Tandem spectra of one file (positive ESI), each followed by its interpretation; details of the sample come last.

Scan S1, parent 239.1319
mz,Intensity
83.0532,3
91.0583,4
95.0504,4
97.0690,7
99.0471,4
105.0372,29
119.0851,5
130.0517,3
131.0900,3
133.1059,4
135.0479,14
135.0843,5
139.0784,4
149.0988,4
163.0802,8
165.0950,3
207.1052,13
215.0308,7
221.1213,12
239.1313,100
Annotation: Mass differences fit H2O to 221.1213, CH4O to 207.1052. Tentative formulas, best first: C10H23O4S+ (73% of fragment height). Top candidate: [M+H]+ of C10H22O4S. If C10H23O4S+: main product ions: 221.1213 C10H21O3S+, 207.1052 C9H19O3S+, 165.0950 C7H17O2S+, 163.0802 C7H15O2S+, 149.0988 C7H17OS+, 135.0843 C6H15OS+, 135.0479 C5H11O2S+, 133.1059 C7H17S+, 131.0900 C7H15S+, 119.0851 C9H11+, 105.0372 C4H9OS+, 95.0504 C6H7O+, 91.0583 C4H11S+. Retention time: 2.9 min.

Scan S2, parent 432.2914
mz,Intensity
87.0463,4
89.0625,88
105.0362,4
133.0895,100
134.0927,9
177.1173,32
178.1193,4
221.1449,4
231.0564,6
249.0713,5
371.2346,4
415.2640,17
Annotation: Ion formula probably C24H38N3O4+. This scan alone may not settle the call. Retention time: 3.0 min.
Peak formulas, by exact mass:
- 415.2640 = C24H35N2O4+ loss of NH3

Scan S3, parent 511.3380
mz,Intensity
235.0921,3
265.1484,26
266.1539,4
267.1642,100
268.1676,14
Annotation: Tentative formulas, best first: C27H47N2O7+ (96% of fragment height). Retention time: 3.1 min.

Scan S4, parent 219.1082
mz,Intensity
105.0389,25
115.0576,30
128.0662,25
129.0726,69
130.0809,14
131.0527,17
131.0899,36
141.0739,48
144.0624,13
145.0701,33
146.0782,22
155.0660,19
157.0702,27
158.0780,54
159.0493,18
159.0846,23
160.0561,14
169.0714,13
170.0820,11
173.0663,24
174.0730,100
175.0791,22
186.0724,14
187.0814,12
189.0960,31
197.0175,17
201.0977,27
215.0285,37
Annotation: Mass differences fit H2O to 201.0977, CH2O to 189.0960, CH4O to 187.0814, C2H6O to 173.0663. Retention time: 3.2 min.

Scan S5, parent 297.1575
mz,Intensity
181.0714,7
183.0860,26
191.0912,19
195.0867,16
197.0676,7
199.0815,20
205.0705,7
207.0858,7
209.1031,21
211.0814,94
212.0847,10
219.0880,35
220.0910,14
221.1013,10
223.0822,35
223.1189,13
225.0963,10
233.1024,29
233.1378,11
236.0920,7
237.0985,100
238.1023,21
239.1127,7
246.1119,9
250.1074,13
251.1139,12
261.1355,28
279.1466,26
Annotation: Ion formula probably C18H21N2O2+. This scan alone may not settle the call. Some main peaks are unassigned, so the spectrum may be mixed. Retention time: 3.2 min.

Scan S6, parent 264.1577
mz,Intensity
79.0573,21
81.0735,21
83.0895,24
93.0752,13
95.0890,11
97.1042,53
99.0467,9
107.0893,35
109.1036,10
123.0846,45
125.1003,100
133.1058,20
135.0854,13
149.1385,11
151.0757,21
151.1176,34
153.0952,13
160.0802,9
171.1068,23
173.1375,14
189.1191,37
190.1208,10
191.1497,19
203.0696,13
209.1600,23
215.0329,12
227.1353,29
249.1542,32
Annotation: Ion formula probably C15H22NO3+. The call may need more than this one scan. Some main peaks are unassigned, so the spectrum may be mixed. Retention time: 3.4 min.

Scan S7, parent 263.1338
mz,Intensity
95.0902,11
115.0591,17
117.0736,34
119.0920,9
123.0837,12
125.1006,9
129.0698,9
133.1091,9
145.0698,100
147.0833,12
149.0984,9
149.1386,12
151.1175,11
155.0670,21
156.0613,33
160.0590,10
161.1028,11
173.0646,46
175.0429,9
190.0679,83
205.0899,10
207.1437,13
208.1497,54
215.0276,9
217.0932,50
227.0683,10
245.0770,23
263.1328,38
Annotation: Mass differences fit C2H6O to 217.0932. Small ions: 149.1386 C5H17N4O+. Retention time: 3.5 min.

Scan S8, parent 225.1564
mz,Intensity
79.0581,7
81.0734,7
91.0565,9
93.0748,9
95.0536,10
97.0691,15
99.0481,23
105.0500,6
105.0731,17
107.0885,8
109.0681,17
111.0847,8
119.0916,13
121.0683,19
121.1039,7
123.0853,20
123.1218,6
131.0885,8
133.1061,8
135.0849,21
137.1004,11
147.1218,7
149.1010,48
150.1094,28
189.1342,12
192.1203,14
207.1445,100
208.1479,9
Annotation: Mass differences fit H2O to 207.1445, 2 H2O to 189.1342. Retention time: 3.6 min.

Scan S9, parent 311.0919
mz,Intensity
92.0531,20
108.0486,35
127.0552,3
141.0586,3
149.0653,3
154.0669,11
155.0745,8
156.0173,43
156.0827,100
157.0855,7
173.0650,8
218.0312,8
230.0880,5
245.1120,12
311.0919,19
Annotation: Tentative formulas, best first: C10H19N2O7S+ (85% of fragment height). Retention time: 3.9 min.

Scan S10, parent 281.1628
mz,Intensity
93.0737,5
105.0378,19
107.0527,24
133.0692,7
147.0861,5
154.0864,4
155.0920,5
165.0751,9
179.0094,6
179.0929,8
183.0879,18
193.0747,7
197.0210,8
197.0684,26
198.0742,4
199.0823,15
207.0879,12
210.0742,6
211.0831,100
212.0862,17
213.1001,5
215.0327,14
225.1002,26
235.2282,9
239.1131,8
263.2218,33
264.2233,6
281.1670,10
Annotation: Ion formula probably C18H21N2O+. Some main peaks are unassigned, so the spectrum may be mixed. Retention time: 4.1 min.

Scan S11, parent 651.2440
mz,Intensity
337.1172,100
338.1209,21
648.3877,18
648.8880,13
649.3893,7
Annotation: Ion formula probably C34H36N4NaO8+. Retention time: 4.1 min.

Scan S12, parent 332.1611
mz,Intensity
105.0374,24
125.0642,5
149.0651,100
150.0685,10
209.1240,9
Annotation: Ion formula probably C16H27ClNO4+. This scan alone may not settle the call. Some main peaks are unassigned, so the spectrum may be mixed. Retention time: 4.3 min.

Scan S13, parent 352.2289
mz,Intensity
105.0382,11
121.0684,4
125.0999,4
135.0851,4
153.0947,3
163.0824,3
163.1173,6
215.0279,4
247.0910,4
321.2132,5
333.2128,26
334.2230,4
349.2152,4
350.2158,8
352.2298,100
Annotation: Tentative formulas, best first: C20H34NO2S+ (65% of fragment height). Retention time: 4.3 min.

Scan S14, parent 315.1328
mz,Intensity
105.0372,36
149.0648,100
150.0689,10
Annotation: Ion formula probably C17H19N2O4+. This scan alone may not settle the call. Some main peaks are unassigned, so the spectrum may be mixed. Retention time: 4.3 min.

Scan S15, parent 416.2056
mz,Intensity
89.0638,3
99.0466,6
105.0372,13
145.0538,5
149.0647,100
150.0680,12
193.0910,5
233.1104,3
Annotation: Ion formula probably C23H30NO6+. This ion alone may not settle the call. Some main peaks are unassigned, so the spectrum may be mixed. Retention time: 4.5 min.

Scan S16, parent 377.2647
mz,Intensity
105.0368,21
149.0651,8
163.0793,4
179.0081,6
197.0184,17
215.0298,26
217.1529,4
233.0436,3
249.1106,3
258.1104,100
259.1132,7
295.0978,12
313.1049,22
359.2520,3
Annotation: Tentative formulas, best first: C18H37N2O6+ (24% of fragment height). Retention time: 4.5 min.

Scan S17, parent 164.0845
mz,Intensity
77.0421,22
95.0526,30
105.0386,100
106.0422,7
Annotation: Tentative formulas, best first: C5H14N3OS+ (74% of fragment height). Retention time: 4.5 min.

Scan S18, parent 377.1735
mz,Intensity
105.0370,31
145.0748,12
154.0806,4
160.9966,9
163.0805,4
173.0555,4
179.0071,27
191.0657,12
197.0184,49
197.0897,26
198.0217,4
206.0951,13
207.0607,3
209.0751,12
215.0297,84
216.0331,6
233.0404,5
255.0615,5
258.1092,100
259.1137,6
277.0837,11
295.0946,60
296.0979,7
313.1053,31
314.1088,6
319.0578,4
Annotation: Tentative formulas, best first: C16H29N2O6S+ (89% of fragment height). Retention time: 4.6 min.

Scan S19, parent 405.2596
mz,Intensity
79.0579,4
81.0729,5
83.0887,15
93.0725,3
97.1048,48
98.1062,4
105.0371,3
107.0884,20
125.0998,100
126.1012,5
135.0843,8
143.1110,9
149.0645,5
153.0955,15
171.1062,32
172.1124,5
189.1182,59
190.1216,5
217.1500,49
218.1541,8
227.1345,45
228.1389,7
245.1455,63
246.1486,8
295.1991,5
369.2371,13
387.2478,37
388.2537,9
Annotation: Mass differences fit H2O to 387.2478, 2 H2O to 369.2371. Retention time: 4.7 min.

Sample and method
Sample origin: Homo sapiens
MS platform: maXis
Preparation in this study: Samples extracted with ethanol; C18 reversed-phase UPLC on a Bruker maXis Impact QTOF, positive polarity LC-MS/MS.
Method: C18 RP-UPLC maXis Impact positive mode
Material: oral cavity swab
Clinical group: healthy late preterm infant
